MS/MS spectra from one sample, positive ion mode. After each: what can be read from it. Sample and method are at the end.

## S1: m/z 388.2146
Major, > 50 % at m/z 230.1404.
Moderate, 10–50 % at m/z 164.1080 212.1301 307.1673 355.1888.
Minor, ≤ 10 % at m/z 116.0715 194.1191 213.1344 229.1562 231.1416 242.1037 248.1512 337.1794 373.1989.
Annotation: By mass alone: 116.0715 C5H10NO2+. Ranked ion formulas (unconfirmed): C22H30NO5+ (score 0.43, explains 89%). RT 71 s.

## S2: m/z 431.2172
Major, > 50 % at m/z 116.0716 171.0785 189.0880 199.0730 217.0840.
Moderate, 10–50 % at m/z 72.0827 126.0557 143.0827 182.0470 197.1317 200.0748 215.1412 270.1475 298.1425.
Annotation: Fragment formulas: 199.0730 C8H11N2O4+, 116.0716 C5H10NO2+. C18H31N4O8+; most likely C18H30N4O8 as [M+H]+. No structure assigned. RT 72 s.

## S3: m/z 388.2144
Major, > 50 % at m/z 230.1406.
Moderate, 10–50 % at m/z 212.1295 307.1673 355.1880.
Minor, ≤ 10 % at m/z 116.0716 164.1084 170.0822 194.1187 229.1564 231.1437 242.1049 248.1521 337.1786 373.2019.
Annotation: By mass alone: 116.0716 C5H10NO2+. Ranked ion formulas (unconfirmed): C22H30NO5+ (score 0.42, explains 87%). RT 74 s.

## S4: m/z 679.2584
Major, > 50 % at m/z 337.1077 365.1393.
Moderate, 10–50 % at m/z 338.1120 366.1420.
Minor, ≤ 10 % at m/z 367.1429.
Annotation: Ranked ion formulas (unconfirmed): C33H43O15+ (score 0.33, explains 100%); C31H44NaO15+ (score 0.11, explains 100%). RT 79 s.

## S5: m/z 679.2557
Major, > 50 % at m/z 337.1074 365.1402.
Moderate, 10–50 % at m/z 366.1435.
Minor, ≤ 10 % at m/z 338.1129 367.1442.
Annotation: Ranked ion formulas (unconfirmed): C40H39O10+ (score 0.17, explains 96%). RT 81 s.

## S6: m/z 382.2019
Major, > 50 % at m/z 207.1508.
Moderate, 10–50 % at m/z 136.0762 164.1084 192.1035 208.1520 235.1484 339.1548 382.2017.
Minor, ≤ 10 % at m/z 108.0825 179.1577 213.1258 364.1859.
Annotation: Ion formula probably C18H28N3O6+. RT 87 s.

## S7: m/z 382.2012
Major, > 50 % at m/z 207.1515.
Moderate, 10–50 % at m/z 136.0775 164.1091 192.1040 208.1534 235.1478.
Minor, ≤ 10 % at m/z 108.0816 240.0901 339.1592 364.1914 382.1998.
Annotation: Ion formula probably C18H28N3O6+. RT 92 s.

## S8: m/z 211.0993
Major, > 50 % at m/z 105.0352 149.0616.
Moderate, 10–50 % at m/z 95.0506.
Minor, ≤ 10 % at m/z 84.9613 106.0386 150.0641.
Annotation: Likely 2-(2-Hydroxyethoxy)ethyl benzoate, O=C(OCCOCCO)c1ccccc1 (C11H14O4, [M+H]+). Likely class: Benzene and substituted derivatives. RT 101 s.
Candidates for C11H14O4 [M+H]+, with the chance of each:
0.76 2-(2-Hydroxyethoxy)ethyl benzoate, O=C(OCCOCCO)c1ccccc1
0.24 none of these

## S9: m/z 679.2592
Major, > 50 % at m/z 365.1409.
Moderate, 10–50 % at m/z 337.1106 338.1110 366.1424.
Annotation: Ranked ion formulas (unconfirmed): C33H43O15+ (score 0.36, explains 100%); C31H44NaO15+ (score 0.09, explains 100%). RT 111 s.

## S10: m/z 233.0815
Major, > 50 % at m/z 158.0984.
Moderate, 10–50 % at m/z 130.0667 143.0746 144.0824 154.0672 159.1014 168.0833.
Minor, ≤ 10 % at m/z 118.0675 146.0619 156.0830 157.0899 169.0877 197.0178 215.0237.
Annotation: Reads as calcium adduct ion (CaC7H17N2O4+). RT 112 s.

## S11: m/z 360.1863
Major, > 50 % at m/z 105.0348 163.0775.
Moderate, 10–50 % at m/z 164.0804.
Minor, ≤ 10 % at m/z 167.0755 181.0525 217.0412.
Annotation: Assigned ions: 163.0775 C10H11O2+, 105.0348 C7H5O+. [M+NH4]+ of C20H22O5; best candidate, uncertain: Di(propylene glycol) dibenzoate, CC(COCC(C)OC(=O)c1ccccc1)OC(=O)c1ccccc1. Likely class: Benzene and substituted derivatives. RT 121 s.
Candidates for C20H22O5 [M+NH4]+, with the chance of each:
0.63 Di(propylene glycol) dibenzoate, CC(COCC(C)OC(=O)c1ccccc1)OC(=O)c1ccccc1
0.14 2-(2-benzoyloxypropoxy)propyl benzoate, CC(COC(=O)c1ccccc1)OCC(C)OC(=O)c1ccccc1
0.06 2-(1-benzoyloxypropan-2-yloxy)propyl benzoate, CC(COC(=O)c1ccccc1)OC(C)COC(=O)c1ccccc1
0.04 3-(3-benzoyloxypropoxy)propyl benzoate, O=C(OCCCOCCCOC(=O)c1ccccc1)c1ccccc1
0.13 none of these

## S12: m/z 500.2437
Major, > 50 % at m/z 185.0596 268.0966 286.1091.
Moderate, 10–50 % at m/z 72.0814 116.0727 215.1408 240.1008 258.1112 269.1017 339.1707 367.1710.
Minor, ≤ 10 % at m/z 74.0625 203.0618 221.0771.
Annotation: By mass alone: 116.0727 C5H10NO2+, 72.0814 C4H10N+. RT 130 s.

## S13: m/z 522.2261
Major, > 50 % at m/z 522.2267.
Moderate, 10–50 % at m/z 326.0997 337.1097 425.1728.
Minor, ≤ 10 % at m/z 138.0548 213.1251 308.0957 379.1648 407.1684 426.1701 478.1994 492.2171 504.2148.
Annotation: Mass differences fit H2O to 504.2148, CH2O to 492.2171. Ranked ion formulas (unconfirmed): C28H32N3O7+ (score 0.13, explains 100%). RT 132 s.

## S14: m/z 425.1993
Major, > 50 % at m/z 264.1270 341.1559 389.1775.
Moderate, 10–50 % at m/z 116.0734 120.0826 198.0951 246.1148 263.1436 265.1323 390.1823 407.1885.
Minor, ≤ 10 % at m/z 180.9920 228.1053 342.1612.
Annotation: Mass differences fit H2O to 407.1885, 2 H2O to 389.1775, C6H10O5 to 263.1436. RT 137 s.

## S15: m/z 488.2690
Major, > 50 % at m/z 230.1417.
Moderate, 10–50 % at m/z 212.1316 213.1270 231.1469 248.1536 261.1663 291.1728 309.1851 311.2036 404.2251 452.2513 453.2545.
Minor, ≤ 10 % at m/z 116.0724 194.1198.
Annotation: Mass differences fit 2 H2O to 452.2513. C21H38N5O8+; most likely C21H37N5O8 as [M+H]+. No structure assigned. A better scan would help confirm this. RT 140 s.

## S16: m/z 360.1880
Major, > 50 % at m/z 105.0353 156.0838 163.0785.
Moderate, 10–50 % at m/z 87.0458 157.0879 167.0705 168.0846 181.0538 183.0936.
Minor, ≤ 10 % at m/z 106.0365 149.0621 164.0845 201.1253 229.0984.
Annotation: By mass alone: 87.0458 C4H7O2+. RT 144 s.

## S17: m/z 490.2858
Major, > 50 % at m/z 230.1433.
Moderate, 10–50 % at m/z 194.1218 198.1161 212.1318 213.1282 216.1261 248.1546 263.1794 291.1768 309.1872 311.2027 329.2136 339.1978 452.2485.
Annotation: Ranked ion formulas (unconfirmed): C24H46NO5P2+ (score 0.09, explains 100%). RT 145 s.

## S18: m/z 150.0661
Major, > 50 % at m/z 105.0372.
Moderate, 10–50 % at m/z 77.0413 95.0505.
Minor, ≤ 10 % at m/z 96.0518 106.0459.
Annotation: C7H8N3O+; most likely C7H7N3O as [M+H]+. No structure assigned. Some main peaks are unassigned, so the spectrum may be mixed. RT 146 s.

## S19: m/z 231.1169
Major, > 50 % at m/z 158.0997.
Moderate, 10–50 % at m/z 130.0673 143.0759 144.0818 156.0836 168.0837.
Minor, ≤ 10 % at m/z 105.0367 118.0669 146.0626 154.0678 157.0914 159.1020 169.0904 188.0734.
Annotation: Mass differences fit C2H5NO2 to 156.0836. Ranked ion formulas (unconfirmed): C10H19N2O2S+ (score 0.79, explains 81%). Assuming C10H19N2O2S+: main product ions: 168.0837 C9H14NS+, 158.0997 C8H16NS+, 156.0836 C8H14NS+. RT 146 s.

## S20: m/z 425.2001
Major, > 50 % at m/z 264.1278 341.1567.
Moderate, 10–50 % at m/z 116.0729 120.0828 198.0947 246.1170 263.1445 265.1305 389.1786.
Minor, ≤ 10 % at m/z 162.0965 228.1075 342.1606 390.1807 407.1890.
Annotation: Mass differences fit 2 H2O to 389.1786, C6H10O5 to 263.1445. By mass alone: 116.0729 C5H10NO2+. RT 147 s.

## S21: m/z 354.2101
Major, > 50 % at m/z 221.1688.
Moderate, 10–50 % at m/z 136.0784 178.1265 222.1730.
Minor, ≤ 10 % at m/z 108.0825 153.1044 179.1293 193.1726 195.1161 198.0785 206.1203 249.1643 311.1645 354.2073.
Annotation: By mass alone: 153.1044 C8H13N2O+, 108.0825 C7H10N+. RT 147 s.

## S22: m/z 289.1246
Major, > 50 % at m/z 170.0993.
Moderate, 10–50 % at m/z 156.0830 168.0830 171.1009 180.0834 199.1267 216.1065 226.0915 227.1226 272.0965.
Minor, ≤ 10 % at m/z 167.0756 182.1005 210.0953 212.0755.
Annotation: Mass differences fit NH3 to 272.0965. Ranked ion formulas (unconfirmed): C12H21N2O4S+ (score 0.20, explains 97%). RT 149 s.

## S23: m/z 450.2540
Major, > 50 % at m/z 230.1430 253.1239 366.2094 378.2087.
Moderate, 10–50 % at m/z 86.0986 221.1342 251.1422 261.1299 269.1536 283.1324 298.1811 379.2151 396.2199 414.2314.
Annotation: Mass differences fit 2 H2O to 414.2314, 3 H2O to 396.2199. RT 150 s.

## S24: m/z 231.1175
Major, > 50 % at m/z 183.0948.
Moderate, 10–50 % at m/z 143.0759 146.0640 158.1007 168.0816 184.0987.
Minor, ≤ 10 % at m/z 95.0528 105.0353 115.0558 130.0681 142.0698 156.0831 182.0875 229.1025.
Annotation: Ranked ion formulas (unconfirmed): C10H19N2O2S+ (score 0.73, explains 81%). RT 151 s.

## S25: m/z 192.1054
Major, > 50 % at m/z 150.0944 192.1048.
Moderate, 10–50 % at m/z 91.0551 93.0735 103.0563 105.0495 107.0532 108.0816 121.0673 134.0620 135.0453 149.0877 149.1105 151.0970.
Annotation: Mass differences fit C2H2O to 150.0944. RT 151 s.

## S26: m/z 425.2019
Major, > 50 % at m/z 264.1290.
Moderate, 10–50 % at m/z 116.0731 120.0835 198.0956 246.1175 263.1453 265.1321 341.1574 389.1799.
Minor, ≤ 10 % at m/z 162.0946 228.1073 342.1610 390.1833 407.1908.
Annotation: Mass differences fit 2 H2O to 389.1799. Ranked ion formulas (unconfirmed): C23H29N4O2S+ (score 0.09, explains 90%). RT 160 s.

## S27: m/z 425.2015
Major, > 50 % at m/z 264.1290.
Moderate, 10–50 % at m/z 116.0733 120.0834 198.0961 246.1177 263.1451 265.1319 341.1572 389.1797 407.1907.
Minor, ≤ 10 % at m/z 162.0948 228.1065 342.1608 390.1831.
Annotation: Mass differences fit H2O to 407.1907, 2 H2O to 389.1797. RT 161 s.

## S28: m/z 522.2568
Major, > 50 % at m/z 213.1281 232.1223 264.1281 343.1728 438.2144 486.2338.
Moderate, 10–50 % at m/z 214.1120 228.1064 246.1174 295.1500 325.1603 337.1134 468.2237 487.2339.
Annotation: Mass differences fit 2 H2O to 486.2338, 3 H2O to 468.2237. RT 164 s.

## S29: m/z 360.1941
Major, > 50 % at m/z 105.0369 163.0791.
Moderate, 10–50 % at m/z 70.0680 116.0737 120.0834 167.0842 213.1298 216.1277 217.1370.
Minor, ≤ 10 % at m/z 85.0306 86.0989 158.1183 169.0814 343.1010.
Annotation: C16H30N3O4S+; most likely C16H29N3O4S as [M+H]+. No structure assigned. A better scan would help confirm this. RT 168 s.

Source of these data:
Species: Homo sapiens
Instrument: maXis
Preparation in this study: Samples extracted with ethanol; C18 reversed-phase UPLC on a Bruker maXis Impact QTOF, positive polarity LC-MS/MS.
Material: feces
Clinical group: healthy late preterm infant
Method: C18 RP-UPLC maXis Impact positive mode
